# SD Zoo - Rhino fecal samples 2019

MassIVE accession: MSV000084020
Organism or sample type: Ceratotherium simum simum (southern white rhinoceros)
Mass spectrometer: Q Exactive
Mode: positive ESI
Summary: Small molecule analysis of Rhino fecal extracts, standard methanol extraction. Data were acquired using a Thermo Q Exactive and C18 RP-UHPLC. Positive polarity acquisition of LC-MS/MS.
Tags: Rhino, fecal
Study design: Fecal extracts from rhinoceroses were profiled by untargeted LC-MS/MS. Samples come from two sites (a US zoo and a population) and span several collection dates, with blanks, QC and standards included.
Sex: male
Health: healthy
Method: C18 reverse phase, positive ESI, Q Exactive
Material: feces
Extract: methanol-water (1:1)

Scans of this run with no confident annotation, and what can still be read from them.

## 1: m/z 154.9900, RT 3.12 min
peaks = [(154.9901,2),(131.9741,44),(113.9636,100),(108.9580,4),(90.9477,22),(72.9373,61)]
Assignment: Reads as inorganic or metal-containing ion.

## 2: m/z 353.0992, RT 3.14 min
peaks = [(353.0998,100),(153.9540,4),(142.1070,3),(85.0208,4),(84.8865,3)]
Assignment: Composition C18H18NaO6+; not identified further. This ion alone may not settle the call.

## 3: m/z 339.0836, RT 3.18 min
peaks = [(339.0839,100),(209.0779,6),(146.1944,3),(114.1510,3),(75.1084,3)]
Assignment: Ion formula probably C17H16NaO6+. This scan alone may not settle the call.

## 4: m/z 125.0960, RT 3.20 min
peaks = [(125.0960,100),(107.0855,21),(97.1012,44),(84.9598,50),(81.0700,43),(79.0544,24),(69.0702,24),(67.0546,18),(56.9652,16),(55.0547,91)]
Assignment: C8H13O+; most likely C8H12O as [M+H]+. No structure assigned.
Peaks: 125.0960: precursor; 107.0855: C8H11+ (loss of H2O); 97.1012: C7H13+ (loss of CO); 81.0700: C6H9+ (loss of C2H4O); 79.0544: C6H7+ (loss of C2H6O); 69.0702: C5H9+ (loss of C3H4O); 67.0546: C5H7+ (loss of C3H6O); 55.0547: C4H7+ (loss of C4H6O)

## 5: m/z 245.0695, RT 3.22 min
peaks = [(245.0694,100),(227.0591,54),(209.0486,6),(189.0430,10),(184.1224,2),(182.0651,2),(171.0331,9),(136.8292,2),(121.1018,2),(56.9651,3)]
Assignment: Reads as metal adduct ion.

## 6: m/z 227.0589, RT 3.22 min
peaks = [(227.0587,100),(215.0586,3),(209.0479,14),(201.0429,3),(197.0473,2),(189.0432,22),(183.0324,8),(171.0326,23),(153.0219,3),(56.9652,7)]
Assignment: Reads as metal adduct ion.

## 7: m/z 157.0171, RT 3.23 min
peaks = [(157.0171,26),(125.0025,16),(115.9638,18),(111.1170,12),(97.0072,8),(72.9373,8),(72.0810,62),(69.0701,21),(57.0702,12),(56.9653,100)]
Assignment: Reads as inorganic or metal-containing ion. This scan alone may not settle the call.

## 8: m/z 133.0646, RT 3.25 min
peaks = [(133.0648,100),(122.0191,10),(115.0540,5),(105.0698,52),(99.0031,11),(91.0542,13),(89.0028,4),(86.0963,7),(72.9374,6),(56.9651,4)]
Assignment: Precursor loses CO to 105.0698, C2H2O to 91.0542. Low-mass fragments fit 115.0540 C9H7+, 105.0698 C8H9+, 91.0542 C7H7+, 86.0963 C5H12N+. Possible markers: 91.0542 (benzyl or tropylium).

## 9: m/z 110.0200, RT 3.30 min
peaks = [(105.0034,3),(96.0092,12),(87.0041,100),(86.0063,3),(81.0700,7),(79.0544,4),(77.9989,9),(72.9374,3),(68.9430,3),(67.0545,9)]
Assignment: Probably not a sample metabolite as such: magnesium adduct ion, MgC2H4N3O+. This scan alone may not settle the call.

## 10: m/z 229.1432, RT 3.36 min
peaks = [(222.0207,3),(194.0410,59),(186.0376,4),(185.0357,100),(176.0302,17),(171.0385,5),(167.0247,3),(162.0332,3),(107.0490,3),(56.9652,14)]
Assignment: Composition C12H21O4+; not identified further. This ion alone may not settle the call. Some main peaks are unassigned, so the spectrum may be mixed.

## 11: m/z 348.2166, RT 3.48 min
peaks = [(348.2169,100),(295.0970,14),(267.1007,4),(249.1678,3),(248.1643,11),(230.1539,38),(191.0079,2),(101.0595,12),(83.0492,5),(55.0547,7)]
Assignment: Ion formula probably C20H30NO4+.
Peaks: 348.2169: precursor; 248.1643: C15H22NO2+ (loss of C5H8O2); 230.1539: C15H20NO+ (loss of C5H10O3); 101.0595: C5H9O2+; 83.0492: C5H7O+; 55.0547: C4H7+
Structure candidates for C20H30NO4 [M]+, most likely first: 13% O=C(O)CCCCCCCC=Cc1cccc[n+]1CCCCC(=O)O (in silico); 4% O=C(O)CCCCCCCC=Cc1ccc[n+](CCCCC(=O)O)c1 (in silico); 83% something else

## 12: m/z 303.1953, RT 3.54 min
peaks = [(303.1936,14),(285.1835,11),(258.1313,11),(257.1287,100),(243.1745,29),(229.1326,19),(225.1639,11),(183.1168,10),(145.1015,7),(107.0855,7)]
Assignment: Ion formula probably C19H27O3+. Some main peaks are unassigned, so the spectrum may be mixed.

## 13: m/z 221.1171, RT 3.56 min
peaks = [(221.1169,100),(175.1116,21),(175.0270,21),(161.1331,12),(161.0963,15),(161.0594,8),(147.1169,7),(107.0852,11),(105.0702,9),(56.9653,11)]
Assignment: Composition C13H17O3+; not identified further.
Peaks: 221.1169: precursor; 175.1116: C12H15O+ (loss of CH2O2); 161.0963: C11H13O+ (loss of C2H4O2); 161.0594: C10H9O2+ (loss of C3H8O); 147.1169: C11H15+ (loss of C2H2O3); 107.0852: C8H11+ (loss of C5H6O3); 105.0702: C8H9+ (loss of C5H8O3)
Structure candidates for C13H16O3 [M+H]+, most likely first: 15% CC1(C)CCCC2=C1C1OC(=O)CC1C2=O; 4% CC1(C)C2CC=C(C3CC(=O)OC3=O)C1C2; 4% CC1(C)CCC(=O)C2=C1C1OC(=O)CC1C2; 77% something else

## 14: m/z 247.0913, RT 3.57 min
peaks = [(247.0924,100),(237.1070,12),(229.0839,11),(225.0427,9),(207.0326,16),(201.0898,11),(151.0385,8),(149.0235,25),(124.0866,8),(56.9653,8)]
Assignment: Low-mass fragments fit 124.0866 C6H10N3+.

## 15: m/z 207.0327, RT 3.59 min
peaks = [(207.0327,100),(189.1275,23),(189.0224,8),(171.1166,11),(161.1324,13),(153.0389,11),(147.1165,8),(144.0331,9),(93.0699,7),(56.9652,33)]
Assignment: Precursor loses H2O to 189.0224.

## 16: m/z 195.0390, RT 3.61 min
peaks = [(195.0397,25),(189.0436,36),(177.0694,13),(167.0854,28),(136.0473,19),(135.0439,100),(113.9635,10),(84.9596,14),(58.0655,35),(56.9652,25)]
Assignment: Unknown.

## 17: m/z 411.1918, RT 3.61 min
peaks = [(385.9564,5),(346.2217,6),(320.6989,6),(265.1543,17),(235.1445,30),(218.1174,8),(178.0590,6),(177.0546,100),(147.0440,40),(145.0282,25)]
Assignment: Likely COc1cc(C=CC(=O)NCCCCNC(=O)C=Cc2ccc(O)cc2)ccc1O (C23H26N2O5, [M+H]+).
Peaks: 265.1543: C14H21N2O3+ (loss of C9H6O2); 235.1445: C13H19N2O2+ (piece *NCCCCNC(=O)C=Cc1ccc(O)cc1); 218.1174: C13H16NO2+ (piece *CCCCNC(=O)C=Cc1ccc(O)cc1); 177.0546: C10H9O3+ feruloyl acylium; 147.0440: C9H7O2+ coumaroyl acylium; 145.0282: C9H5O2+
Structure candidates for C23H26N2O5 [M+H]+, most likely first: 71% COc1cc(C=CC(=O)NCCCCNC(=O)C=Cc2ccc(O)cc2)ccc1O; 4% Coumaroyl feruloylputrescine, COc1cc(C=CC(=O)N(CCCCN)C(=O)C=Cc2ccc(O)cc2)ccc1O; 25% something else

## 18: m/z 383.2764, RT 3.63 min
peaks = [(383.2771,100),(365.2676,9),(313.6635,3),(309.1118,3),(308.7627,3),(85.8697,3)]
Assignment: Ion formula probably C20H40NaO5+. This scan alone may not settle the call.

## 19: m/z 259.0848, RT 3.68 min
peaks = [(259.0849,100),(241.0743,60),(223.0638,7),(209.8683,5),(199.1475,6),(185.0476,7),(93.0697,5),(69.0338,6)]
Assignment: Reads as metal adduct ion.

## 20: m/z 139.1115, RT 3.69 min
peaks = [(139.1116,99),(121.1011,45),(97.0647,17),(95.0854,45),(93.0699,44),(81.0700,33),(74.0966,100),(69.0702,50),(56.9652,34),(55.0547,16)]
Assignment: Composition C9H15O+; not identified further.
Peaks: 139.1116: precursor; 121.1011: C9H13+ (loss of H2O); 97.0647: C6H9O+ (loss of C3H6); 95.0854: C7H11+ (loss of C2H4O); 93.0699: C7H9+ (loss of C2H6O); 81.0700: C6H9+ (loss of C3H6O); 69.0702: C5H9+ (loss of C4H6O); 55.0547: C4H7+ (loss of C5H8O)
Structure candidates, most likely first: 10% Trans,cis-2,6-Nonadienal, CCC=CCCC=CC=O as [M+H]+; 5% 4-Hydroxynonenal, CCCCCC(O)C=CC=O as [M+H-H2O]+; 3% 2-prop-2-enylcyclohexan-1-one, C=CCC1CCCCC1=O as [M+H]+; 82% something else

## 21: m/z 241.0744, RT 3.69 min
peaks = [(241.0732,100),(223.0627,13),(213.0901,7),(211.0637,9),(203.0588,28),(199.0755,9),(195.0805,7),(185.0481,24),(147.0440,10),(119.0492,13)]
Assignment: Precursor loses CH2O to 211.0637.

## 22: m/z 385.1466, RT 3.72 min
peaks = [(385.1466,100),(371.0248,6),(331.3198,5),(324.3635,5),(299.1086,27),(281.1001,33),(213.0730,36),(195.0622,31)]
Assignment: Likely CC(O)CC(=O)OC(C)CC(=O)OC(C)CC(=O)OC(C)CC(=O)O (C16H26O9, [M+Na]+). Class: Carboxylic acids and derivatives.
Peaks: 385.1466: precursor; 281.1001: C12H18NaO6+ (loss of C4H8O3); 213.0730: C8H14NaO5+ (loss of C8H12O4); 195.0622: C8H12NaO4+ (loss of C8H14O5)
Structure candidates for C16H26O9 [M+Na]+, most likely first: 78% CC(O)CC(=O)OC(C)CC(=O)OC(C)CC(=O)OC(C)CC(=O)O; 22% something else

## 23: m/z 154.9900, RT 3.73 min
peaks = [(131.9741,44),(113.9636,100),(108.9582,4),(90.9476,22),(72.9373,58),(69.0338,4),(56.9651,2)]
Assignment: Reads as inorganic or metal-containing ion.

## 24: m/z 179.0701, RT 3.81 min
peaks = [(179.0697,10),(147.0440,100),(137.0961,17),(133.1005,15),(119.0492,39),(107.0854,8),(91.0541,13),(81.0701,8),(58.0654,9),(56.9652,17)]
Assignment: Tentatively Methyl 4-hydroxycinnamate, COC(=O)C=Cc1ccc(O)cc1 (C10H10O3, [M+H]+). Class: Cinnamic acids and derivatives.
Peaks: 179.0697: precursor; 147.0440: C9H7O2+ (loss of CH4O); 119.0492: C8H7O+ (loss of C2H4O2); 107.0854: C8H11+ (loss of C2O3); 91.0541: C7H7+ (loss of C3H4O3); 81.0701: C6H9+ (loss of C4H2O3)
Structure candidates for C10H10O3 [M+H]+, most likely first: 64% Methyl 4-hydroxycinnamate, COC(=O)C=Cc1ccc(O)cc1; 4% methyl (2E)-3-(3-hydroxyphenyl)acrylate, COC(=O)C=Cc1cccc(O)c1; 32% something else

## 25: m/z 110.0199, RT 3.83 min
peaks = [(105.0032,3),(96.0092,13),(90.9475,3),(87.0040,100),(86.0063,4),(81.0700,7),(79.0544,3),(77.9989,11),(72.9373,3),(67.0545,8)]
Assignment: Probably not a sample metabolite as such: magnesium adduct ion, MgC2H4N3O+. This scan alone may not settle the call.

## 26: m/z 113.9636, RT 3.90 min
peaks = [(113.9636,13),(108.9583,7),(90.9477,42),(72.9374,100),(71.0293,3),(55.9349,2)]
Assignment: Probably not a sample metabolite as such: iron adduct ion, FeC2H4NO+.

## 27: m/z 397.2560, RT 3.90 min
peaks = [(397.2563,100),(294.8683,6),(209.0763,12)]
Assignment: Ion formula probably C20H38NaO6+. This scan alone may not settle the call.

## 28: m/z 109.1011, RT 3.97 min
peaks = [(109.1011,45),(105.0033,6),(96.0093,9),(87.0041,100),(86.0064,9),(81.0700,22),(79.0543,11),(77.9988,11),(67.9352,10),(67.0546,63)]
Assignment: Composition C8H13+; not identified further. This scan alone may not settle the call.

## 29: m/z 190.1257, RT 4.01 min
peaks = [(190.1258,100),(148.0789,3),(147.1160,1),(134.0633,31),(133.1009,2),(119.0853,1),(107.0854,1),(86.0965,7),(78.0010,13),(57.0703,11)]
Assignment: C9H20NOS+; most likely C9H19NOS as [M+H]+. No structure assigned.
Peaks: 190.1258: precursor; 148.0789: C6H14NOS+ (loss of C3H6); 134.0633: C5H12NOS+ (loss of C4H8); 86.0965: C5H12N+ (loss of C4H8OS); 78.0010: CH4NOS+ (loss of C8H16); 57.0703: C4H9+ (loss of C5H11NOS)

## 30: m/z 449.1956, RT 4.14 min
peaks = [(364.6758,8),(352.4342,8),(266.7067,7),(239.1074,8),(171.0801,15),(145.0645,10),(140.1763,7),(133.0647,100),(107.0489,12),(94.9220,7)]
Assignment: C27H29O6+; most likely C27H28O6 as [M+H]+. No structure assigned.
Peaks: 239.1074: C16H15O2+; 171.0801: C12H11O+; 145.0645: C10H9O+; 133.0647: C9H9O+; 107.0489: C7H7O+
